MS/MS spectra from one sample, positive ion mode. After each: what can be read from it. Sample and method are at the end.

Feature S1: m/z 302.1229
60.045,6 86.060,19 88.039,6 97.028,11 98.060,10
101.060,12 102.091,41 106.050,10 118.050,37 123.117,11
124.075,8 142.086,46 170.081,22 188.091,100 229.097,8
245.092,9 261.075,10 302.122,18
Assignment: Precursor loses C5H8O4 to 170.081. Tentative formulas, best first: C13H20NO7+ (83% of fragment height). If C13H20NO7+: fragments: 188.091 C8H14NO4+, 170.081 C8H12NO3+, 123.117 C9H15+, 101.060 C5H9O2+, 97.028 C5H5O2+. RT 0.7 min.

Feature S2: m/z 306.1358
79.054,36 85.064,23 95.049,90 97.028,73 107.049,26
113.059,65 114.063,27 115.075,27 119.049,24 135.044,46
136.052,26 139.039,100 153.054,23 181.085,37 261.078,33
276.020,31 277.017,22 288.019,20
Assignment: Precursor loses C2H7N to 261.078. Small ions: 115.075 C6H11O2+, 113.059 C6H9O2+, 107.049 C7H7O+, 97.028 C5H5O2+, 95.049 C6H7O+, 85.064 C5H9O+, 79.054 C6H7+. Tentative formulas, best first: C13H24NO5S+ (79% of fragment height). RT 0.9 min.

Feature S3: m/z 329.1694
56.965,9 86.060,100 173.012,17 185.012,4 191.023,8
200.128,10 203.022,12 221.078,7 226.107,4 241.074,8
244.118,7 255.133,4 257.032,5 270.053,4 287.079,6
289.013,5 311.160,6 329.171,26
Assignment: Ion formula probably C15H25N2O6+. Estimated probability 0.76. RT 1.1 min.
Peaks: 86.060 C4H8NO+; 200.128 C10H18NO3+; 226.107 C11H16NO4+; 244.118 C11H18NO5+ loss of C4H7NO; 255.133 C12H19N2O4+ loss of C3H6O2; 311.160 C15H23N2O5+ loss of H2O; 329.171 C15H25N2O6+ precursor

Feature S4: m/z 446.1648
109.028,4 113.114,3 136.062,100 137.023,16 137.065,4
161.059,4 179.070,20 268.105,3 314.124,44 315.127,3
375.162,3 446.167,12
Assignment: Precursor loses C5H8O4 to 314.124. Small ions: 136.062 C5H6N5+. RT 1.4 min.

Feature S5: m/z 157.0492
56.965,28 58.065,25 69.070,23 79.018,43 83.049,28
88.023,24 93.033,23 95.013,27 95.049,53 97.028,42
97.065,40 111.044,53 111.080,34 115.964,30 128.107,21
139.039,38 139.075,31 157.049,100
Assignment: Precursor loses H2O to 139.039, CH2O2 to 111.044, C2H4O2 to 97.028, C2H2O3 to 83.049. Small ions: 139.039 C7H7O3+, 111.044 C6H7O2+, 97.065 C6H9O+, 97.028 C5H5O2+, 95.049 C6H7O+, 95.013 C5H3O2+, 93.033 C6H5O+, 83.049 C5H7O+, 79.018 C5H3O+, 69.070 C5H9+. RT 1.6 min.

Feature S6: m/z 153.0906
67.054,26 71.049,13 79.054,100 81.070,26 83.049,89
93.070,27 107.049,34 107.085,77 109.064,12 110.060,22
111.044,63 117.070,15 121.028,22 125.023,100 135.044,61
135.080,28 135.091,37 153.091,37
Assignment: The ion is C9H13O2+. Estimated probability 1.00. RT 1.7 min.
Peaks: 67.054 C5H7+ loss of C4H6O2; 71.049 C4H7O+ loss of C5H6O; 79.054 C6H7+ loss of C3H6O2; 81.070 C6H9+ loss of C3H4O2; 83.049 C5H7O+ loss of C4H6O; 93.070 C7H9+ loss of C2H4O2; 107.049 C7H7O+ loss of C2H6O; 107.085 C8H11+ loss of CH2O2; 109.064 C7H9O+ loss of C2H4O; 111.044 C6H7O2+ loss of C3H6; 117.070 C9H9+ loss of 2 H2O; 135.080 C9H11O+ loss of H2O; 153.091 C9H13O2+ precursor

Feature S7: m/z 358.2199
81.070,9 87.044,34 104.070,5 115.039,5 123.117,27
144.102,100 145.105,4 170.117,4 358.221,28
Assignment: Likely formula C18H31NO6 ([M+H]+, ion C18H32NO6+). Estimated probability 0.71. RT 2.9 min.
Peaks: 81.070 C6H9+; 87.044 C4H7O2+; 104.070 C4H10NO2+; 115.039 C5H7O3+; 123.117 C9H15+; 144.102 C7H14NO2+; 170.117 C9H16NO2+; 358.221 C18H32NO6+ precursor

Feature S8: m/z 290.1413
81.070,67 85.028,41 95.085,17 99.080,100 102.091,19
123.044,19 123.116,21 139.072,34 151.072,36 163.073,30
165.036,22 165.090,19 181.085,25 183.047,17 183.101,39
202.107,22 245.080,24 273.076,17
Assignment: Small ions: 123.116 C9H15+, 102.091 C5H12NO+, 99.080 C6H11O+, 95.085 C7H11+, 85.028 C4H5O2+, 81.070 C6H9+. Tentative formulas, best first: C13H24NO4S+ (63% of fragment height). RT 2.9 min.

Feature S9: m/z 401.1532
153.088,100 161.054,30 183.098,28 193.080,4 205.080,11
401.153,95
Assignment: Ion formula probably C13H26KN6O6+. This ion alone may not settle the call. Estimated probability 0.52. RT 3.1 min.
Peaks: 183.098 C6H11N6O+; 401.153 C13H26KN6O6+ precursor

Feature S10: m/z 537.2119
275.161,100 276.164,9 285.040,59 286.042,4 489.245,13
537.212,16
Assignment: Unassigned. RT 3.9 min.

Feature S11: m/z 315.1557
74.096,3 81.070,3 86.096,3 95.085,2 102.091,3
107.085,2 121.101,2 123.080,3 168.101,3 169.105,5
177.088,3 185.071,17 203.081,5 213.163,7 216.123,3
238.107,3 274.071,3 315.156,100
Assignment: Small ions: 123.080 C8H11O+, 121.101 C9H13+, 107.085 C8H11+, 102.091 C5H12NO+, 95.085 C7H11+, 86.096 C5H12N+, 81.070 C6H9+, 74.096 C4H12N+. RT 4.2 min.

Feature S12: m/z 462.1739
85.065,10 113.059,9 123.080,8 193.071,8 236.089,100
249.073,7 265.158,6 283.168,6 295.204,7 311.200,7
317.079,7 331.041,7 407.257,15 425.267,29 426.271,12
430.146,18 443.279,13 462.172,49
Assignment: Ion formula probably C21H29NNaO9+. This ion alone may not settle the call. Estimated probability 0.83. RT 4.2 min.
Peaks: 85.065 C5H9O+; 113.059 C6H9O2+; 123.080 C8H11O+; 193.071 C7H13O6+; 236.089 C10H15NNaO4+; 249.073 C11H14NaO5+; 265.158 C19H21O+; 283.168 C19H23O2+; 331.041 C14H12NaO8+; 430.146 C20H25NNaO8+ loss of CH4O; 462.172 C21H29NNaO9+ precursor

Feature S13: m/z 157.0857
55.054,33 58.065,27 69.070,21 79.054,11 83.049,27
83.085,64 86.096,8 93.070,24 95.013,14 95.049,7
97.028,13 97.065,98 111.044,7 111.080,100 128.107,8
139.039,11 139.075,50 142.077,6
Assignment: Likely formula C8H12O3 ([M+H]+, ion C8H13O3+). Estimated probability 0.86. RT 4.2 min.
Ranked candidates for C8H12O3 [M+H]+: 6-(2-oxopropyl)oxan-2-one, CC(=O)CC1CCCC(=O)O1: 0.07; 5-butanoyloxolan-2-one, CCCC(=O)C1CCC(=O)O1: 0.07; 3-(3-oxobutyl)oxolan-2-one, CC(=O)CCC1CCOC1=O: 0.04; none of these: 0.82
Peaks: 55.054 C4H7+; 69.070 C5H9+ loss of C3H4O3; 79.054 C6H7+ loss of C2H6O3; 83.049 C5H7O+ loss of C3H6O2; 83.085 C6H11+ loss of C2H2O3; 93.070 C7H9+ loss of CH2O2 + H2O; 95.013 C5H3O2+ loss of C3H10O; 95.049 C6H7O+ loss of C2H6O2; 97.028 C5H5O2+ loss of C3H8O; 97.065 C6H9O+ loss of C2H4O2; 111.044 C6H7O2+ loss of C2H6O; 111.080 C7H11O+ loss of CH2O2; 139.075 C8H11O2+ loss of H2O

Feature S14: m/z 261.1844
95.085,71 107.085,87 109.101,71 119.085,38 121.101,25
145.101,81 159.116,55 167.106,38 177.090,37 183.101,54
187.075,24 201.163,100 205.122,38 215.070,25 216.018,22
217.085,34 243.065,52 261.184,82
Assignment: The ion is C17H25O2+. This scan alone may not settle the call. Estimated probability 0.94. RT 4.2 min.
Peaks: 95.085 C7H11+; 107.085 C8H11+; 109.101 C8H13+; 119.085 C9H11+; 121.101 C9H13+; 145.101 C11H13+; 159.116 C12H15+; 167.106 C10H15O2+ loss of C7H10; 177.090 C11H13O2+ loss of C6H12; 201.163 C15H21+ loss of C2H4O2; 205.122 C13H17O2+ loss of C4H8; 261.184 C17H25O2+ precursor

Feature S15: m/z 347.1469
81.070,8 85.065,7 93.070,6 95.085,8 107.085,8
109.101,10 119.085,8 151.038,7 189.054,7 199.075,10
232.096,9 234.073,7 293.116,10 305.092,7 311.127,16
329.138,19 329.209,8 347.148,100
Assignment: Precursor loses H2O to 329.138, 2 H2O to 311.127, 3 H2O to 293.116. Small ions: 119.085 C9H11+, 109.101 C8H13+, 107.085 C8H11+, 95.085 C7H11+, 93.070 C7H9+, 85.065 C5H9O+, 81.070 C6H9+. RT 4.3 min.

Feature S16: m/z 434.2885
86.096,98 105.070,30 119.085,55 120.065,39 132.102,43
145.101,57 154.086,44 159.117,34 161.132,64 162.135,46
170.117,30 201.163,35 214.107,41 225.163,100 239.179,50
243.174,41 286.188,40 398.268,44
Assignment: Ion formula probably C25H40NO5+. Estimated probability 0.77. RT 5.5 min.
Peaks: 86.096 C5H12N+; 105.070 C8H9+; 119.085 C9H11+; 120.065 C4H10NO3+; 132.102 C6H14NO2+; 145.101 C11H13+; 154.086 C8H12NO2+; 159.117 C12H15+; 161.132 C12H17+; 170.117 C9H16NO2+; 201.163 C15H21+; 214.107 C10H16NO4+; 225.163 C17H21+; 239.179 C18H23+; 243.174 C17H23O+; 398.268 C25H36NO3+ loss of 2 H2O

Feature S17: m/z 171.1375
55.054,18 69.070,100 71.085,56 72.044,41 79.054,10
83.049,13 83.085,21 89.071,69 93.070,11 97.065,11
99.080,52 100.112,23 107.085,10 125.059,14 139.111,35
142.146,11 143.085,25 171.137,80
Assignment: Likely formula C10H18O2 ([M+H]+, ion C10H19O2+). Estimated probability 0.78. RT 5.6 min.
Peaks: 55.054 C4H7+; 69.070 C5H9+; 71.085 C5H11+; 79.054 C6H7+ loss of C4H12O2; 83.049 C5H7O+ loss of C5H12O; 83.085 C6H11+ loss of C4H8O2; 93.070 C7H9+ loss of C3H10O2; 97.065 C6H9O+ loss of C4H10O; 99.080 C6H11O+ loss of C4H8O; 107.085 C8H11+ loss of C2H8O2; 139.111 C9H15O+ loss of CH4O; 171.137 C10H19O2+ precursor

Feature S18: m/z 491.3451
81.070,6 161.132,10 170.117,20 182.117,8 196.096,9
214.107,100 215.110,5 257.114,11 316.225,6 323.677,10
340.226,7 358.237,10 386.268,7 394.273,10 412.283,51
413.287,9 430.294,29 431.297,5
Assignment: Ion formula probably C28H47N2O5+. This scan alone may not settle the call. Estimated probability 0.67. RT 5.8 min.
Peaks: 81.070 C6H9+; 161.132 C12H17+; 170.117 C9H16NO2+; 182.117 C10H16NO2+; 196.096 C10H14NO3+; 214.107 C10H16NO4+; 316.225 C20H30NO2+; 358.237 C22H32NO3+; 386.268 C24H36NO3+; 394.273 C26H36NO2+ loss of C2H11NO3; 412.283 C26H38NO3+ loss of C2H9NO2; 430.294 C26H40NO4+ loss of C2H7NO

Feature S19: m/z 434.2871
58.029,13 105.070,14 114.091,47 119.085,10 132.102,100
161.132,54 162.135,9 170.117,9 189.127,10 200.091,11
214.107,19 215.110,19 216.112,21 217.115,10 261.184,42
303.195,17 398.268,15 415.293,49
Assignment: Ion formula probably C25H40NO5+. This scan alone may not settle the call. Estimated probability 0.67. RT 6.5 min.
Peaks: 58.029 C2H4NO+; 105.070 C8H9+; 114.091 C6H12NO+; 119.085 C9H11+; 132.102 C6H14NO2+; 161.132 C12H17+; 170.117 C9H16NO2+; 189.127 C13H17O+; 200.091 C9H14NO4+; 214.107 C10H16NO4+; 261.184 C17H25O2+; 303.195 C19H27O3+; 398.268 C25H36NO3+ loss of 2 H2O

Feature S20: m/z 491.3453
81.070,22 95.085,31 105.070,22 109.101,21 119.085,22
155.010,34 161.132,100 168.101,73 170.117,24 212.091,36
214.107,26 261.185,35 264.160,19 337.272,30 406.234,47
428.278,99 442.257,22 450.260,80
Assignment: Ion formula probably C28H47N2O5+. This scan alone may not settle the call. Estimated probability 0.72. RT 6.5 min.
Peaks: 81.070 C6H9+; 95.085 C7H11+; 105.070 C8H9+; 109.101 C8H13+; 119.085 C9H11+; 161.132 C12H17+; 168.101 C9H14NO2+; 170.117 C9H16NO2+; 212.091 C10H14NO4+; 214.107 C10H16NO4+; 261.185 C17H25O2+; 337.272 C21H37O3+; 428.278 C26H38NO4+ loss of C2H9NO

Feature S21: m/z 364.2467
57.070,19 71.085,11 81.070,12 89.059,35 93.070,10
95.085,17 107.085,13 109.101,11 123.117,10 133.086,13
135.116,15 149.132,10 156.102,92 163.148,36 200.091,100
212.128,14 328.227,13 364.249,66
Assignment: Likely formula C21H33NO4 ([M+H]+, ion C21H34NO4+). Estimated probability 0.86. RT 7.4 min.
Peaks: 57.070 C4H9+; 71.085 C5H11+; 81.070 C6H9+; 93.070 C7H9+; 95.085 C7H11+; 107.085 C8H11+; 109.101 C8H13+; 123.117 C9H15+; 135.116 C10H15+; 149.132 C11H17+; 156.102 C8H14NO2+; 163.148 C12H19+; 200.091 C9H14NO4+; 212.128 C11H18NO3+; 328.227 C21H30NO2+ loss of 2 H2O; 364.249 C21H34NO4+ precursor

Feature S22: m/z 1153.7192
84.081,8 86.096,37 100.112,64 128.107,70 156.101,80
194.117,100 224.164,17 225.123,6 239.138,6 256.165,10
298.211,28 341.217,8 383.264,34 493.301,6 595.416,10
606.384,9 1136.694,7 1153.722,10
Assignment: Likely formula C59H96N10O13 ([M+H]+, ion C59H97N10O13+). Estimated probability 0.71. RT 7.6 min.
Peaks: 84.081 C5H10N+; 86.096 C5H12N+; 100.112 C6H14N+; 128.107 C7H14NO+; 156.101 C8H14NO2+; 194.117 C11H16NO2+; 224.164 C13H22NO2+; 225.123 C11H17N2O3+; 239.138 C12H19N2O3+; 256.165 C12H22N3O3+; 298.211 C15H28N3O3+; 1136.694 C59H94N9O13+ loss of NH3; 1153.722 C59H97N10O13+ precursor

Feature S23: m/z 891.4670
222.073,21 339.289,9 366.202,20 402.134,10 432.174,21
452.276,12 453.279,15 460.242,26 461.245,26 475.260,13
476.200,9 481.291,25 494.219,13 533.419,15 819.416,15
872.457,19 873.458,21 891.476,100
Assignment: Precursor loses H2O to 873.458. RT 8.0 min.

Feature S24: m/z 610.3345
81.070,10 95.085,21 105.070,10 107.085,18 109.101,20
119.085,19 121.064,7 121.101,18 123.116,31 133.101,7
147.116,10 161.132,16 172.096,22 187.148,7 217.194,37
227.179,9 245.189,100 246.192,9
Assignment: Small ions: 172.096 C8H14NO3+, 161.132 C12H17+, 147.116 C11H15+, 133.101 C10H13+, 123.116 C9H15+, 121.101 C9H13+, 121.064 C8H9O+, 119.085 C9H11+, 109.101 C8H13+, 107.085 C8H11+, 105.070 C8H9+, 95.085 C7H11+, 81.070 C6H9+. Tentative formulas, best first: C35H48NO8+ (96% of fragment height). RT 8.1 min.

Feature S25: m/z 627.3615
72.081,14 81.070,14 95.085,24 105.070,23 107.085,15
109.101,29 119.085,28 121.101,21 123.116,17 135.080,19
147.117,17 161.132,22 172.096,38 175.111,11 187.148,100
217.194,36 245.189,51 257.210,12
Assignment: Small ions: 172.096 C8H14NO3+, 161.132 C12H17+, 147.117 C11H15+, 135.080 C9H11O+, 123.116 C9H15+, 121.101 C9H13+, 119.085 C9H11+, 109.101 C8H13+, 107.085 C8H11+, 105.070 C8H9+, 95.085 C7H11+, 81.070 C6H9+, 72.081 C4H10N+. Tentative formulas, best first: C35H51N2O8+ (100% of fragment height). RT 8.1 min.

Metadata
Species: Alternaria
MS platform: Q Exactive
Preparation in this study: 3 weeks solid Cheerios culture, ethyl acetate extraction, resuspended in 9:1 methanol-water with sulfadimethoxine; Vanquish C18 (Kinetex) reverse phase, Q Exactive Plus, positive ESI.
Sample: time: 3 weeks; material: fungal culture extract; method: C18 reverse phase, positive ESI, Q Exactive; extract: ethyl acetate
Study: Chemical and Genetic Fungal Diversity
Keywords: LCMS, ALTERNARIA
MassIVE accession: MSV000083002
